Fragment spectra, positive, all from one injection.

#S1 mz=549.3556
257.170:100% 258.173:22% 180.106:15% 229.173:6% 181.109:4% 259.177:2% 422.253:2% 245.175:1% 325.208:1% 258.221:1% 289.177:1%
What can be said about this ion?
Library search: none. Formula candidates: C27H53N2O7S+ 0.10. tR 605 s.

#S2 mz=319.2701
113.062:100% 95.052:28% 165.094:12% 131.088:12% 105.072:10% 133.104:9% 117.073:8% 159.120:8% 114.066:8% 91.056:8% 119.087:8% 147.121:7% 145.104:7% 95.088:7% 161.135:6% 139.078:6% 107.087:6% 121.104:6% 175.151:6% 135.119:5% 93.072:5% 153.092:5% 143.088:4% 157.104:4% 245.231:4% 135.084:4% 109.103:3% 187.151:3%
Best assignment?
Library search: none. No confident formula. By mass alone: 93.072 C7H9+. tR 628 s.

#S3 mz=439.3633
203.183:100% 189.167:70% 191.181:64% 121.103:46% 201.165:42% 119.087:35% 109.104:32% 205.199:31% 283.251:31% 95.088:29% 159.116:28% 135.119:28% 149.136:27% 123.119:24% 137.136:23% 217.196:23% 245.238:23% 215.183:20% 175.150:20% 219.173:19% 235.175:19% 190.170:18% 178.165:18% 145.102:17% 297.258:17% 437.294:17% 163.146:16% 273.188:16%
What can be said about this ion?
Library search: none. No confident formula. By mass alone: 135.119 C10H15+, 123.119 C9H15+, 121.103 C9H13+. tR 676 s.

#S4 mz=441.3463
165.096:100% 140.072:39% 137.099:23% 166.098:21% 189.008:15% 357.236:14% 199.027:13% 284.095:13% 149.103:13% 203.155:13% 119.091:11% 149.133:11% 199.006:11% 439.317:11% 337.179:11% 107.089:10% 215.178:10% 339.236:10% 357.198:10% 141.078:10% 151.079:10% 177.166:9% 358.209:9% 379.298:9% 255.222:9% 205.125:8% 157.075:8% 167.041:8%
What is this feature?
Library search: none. No confident formula. By mass alone: 149.133 C11H17+, 140.072 C7H10NO2+. tR 623 s.

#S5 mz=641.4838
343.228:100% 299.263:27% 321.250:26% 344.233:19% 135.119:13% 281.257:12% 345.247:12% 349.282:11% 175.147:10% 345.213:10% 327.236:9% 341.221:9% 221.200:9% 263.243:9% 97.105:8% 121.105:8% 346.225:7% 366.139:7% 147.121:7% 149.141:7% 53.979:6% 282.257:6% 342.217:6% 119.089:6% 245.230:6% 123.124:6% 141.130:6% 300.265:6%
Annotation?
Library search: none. No confident formula. By mass alone: 149.141 C5H17N4O+, 135.119 C10H15+. tR 647 s.

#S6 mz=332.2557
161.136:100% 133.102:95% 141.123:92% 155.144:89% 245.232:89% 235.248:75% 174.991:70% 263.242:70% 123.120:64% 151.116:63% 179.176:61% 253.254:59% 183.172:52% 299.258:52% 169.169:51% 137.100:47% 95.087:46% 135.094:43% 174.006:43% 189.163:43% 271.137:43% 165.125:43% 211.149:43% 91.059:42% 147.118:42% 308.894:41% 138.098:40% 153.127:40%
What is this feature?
Tentative composition C21H34NO2+. This scan alone may not settle the call. Much of the strong signal is not assigned to this ion. tR 746 s.

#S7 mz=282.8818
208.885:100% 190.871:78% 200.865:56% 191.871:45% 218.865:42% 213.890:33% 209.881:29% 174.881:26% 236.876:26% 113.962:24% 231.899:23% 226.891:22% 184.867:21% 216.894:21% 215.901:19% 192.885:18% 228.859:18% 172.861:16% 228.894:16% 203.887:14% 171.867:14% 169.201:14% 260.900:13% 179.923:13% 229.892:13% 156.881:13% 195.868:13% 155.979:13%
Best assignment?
Reads as inorganic or metal-containing ion. This scan alone may not settle the call. tR 989 s.

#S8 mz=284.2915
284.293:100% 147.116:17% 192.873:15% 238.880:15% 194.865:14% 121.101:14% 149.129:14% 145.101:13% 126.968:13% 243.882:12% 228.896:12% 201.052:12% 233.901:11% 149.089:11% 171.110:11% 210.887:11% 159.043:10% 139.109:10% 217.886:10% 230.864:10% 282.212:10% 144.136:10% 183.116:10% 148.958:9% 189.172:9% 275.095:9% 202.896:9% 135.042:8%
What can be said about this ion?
Tentative composition C18H38NO+. This scan alone may not settle the call. Much of the strong signal is not assigned to this ion. tR 755 s.

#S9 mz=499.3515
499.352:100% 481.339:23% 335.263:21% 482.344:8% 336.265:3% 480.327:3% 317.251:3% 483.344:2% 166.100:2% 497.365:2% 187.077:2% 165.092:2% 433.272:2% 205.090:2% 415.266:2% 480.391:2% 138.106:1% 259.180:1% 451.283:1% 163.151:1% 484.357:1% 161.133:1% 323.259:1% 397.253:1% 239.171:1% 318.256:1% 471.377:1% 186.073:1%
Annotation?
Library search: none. Formula candidates: C23H52N2O7P+ 0.35. Mass differences fit H2O to 481.339. tR 618 s.

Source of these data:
Sample origin: Homo sapiens
Acquired on: maXis
Study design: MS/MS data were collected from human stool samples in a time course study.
Method: maXis instrument, MS/MS
Material: stool
Title: Human Stool Study from Human Stool
